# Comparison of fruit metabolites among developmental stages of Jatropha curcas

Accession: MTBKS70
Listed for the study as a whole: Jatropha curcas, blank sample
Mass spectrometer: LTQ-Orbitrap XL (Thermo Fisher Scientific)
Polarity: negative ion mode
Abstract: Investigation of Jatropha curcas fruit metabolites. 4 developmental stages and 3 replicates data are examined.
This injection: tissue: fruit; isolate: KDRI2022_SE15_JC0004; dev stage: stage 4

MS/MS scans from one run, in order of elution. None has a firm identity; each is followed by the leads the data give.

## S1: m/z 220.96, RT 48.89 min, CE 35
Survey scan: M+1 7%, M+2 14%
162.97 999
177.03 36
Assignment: Tentative composition C8H5Cl2O3-. What was isolated is the M+2 isotope of that ion.

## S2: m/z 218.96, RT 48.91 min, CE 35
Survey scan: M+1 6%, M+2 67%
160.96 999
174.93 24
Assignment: [M-H]- of C8H6Cl2O3; a weak lead is 2,4-Dichlorophenoxyacetic acid, O=C(O)COc1ccc(Cl)cc1Cl or something close to it. Confidence 0.61.
Ranked candidates for C8H6Cl2O3 [M-H]-: 2,4-Dichlorophenoxyacetic acid, O=C(O)COc1ccc(Cl)cc1Cl 0.33 | none of these 0.67

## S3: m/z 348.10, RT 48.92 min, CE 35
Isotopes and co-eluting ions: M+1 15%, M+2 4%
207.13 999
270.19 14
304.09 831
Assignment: Tentative composition C16H18N3O4S-. This scan alone may not settle the call.

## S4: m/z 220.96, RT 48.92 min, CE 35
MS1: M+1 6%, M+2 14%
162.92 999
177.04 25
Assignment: Tentative composition C8H5Cl2O3-. What was isolated is the M+2 isotope of that ion.

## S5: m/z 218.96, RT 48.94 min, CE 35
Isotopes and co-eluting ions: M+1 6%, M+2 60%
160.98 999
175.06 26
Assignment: Tentative composition C8H5Cl2O3-. This scan alone may not settle the call.

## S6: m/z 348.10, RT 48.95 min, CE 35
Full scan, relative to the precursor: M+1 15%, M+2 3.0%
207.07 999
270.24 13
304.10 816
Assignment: Tentative composition C16H18N3O4S-. This scan alone may not settle the call.

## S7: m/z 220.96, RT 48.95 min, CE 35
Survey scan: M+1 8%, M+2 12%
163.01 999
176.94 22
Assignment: Ion formula C8H5Cl2O3-; adduct and structure open. What was isolated is the M+2 isotope of that ion.

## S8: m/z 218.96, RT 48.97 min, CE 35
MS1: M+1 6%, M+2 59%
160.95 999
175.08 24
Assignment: Ion formula C8H5Cl2O3-; adduct and structure open. This scan alone may not settle the call.

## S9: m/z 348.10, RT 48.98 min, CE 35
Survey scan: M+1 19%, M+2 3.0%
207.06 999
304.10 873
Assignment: Likely Ampicillin, CC1(C)SC2C(NC(=O)C(N)c3ccccc3)C(=O)N2C1C(=O)O or a close isomer (C16H19N3O4S, [M-H]-). Confidence 0.73.
Ranked candidates for C16H19N3O4S [M-H]-: Ampicillin, CC1(C)SC2C(NC(=O)C(N)c3ccccc3)C(=O)N2C1C(=O)O 0.73 | Penicillin T, CC1(C)SC2C(NC(=O)Cc3ccc(N)cc3)C(=O)N2C1C(=O)O 0.04 | none of these 0.23

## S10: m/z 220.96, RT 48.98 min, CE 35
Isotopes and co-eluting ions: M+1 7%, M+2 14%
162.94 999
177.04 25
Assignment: Tentative composition C8H5Cl2O3-. What was isolated is the M+2 isotope of that ion.

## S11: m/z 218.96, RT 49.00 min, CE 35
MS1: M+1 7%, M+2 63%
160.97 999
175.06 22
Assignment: Tentative composition C8H5Cl2O3-.

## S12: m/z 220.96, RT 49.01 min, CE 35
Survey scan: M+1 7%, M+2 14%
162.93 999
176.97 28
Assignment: Ion formula C8H5Cl2O3-; adduct and structure open. What was isolated is the M+2 isotope of that ion.

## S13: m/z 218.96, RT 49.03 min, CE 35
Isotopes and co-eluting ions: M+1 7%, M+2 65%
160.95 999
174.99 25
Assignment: Ion formula C8H5Cl2O3-; adduct and structure open. This scan alone may not settle the call.

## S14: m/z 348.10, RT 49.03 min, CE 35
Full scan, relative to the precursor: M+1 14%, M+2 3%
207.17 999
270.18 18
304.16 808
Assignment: Tentative composition C16H18N3O4S-. This scan alone may not settle the call.

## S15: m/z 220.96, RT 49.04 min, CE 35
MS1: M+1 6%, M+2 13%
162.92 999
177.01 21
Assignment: Tentative composition C8H5Cl2O3-. What was isolated is the M+2 isotope of that ion.

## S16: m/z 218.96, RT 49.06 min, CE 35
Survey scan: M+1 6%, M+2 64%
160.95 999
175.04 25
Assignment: [M-H]- of C8H6Cl2O3; best candidate, uncertain: 2,4-Dichlorophenoxyacetic acid, O=C(O)COc1ccc(Cl)cc1Cl.
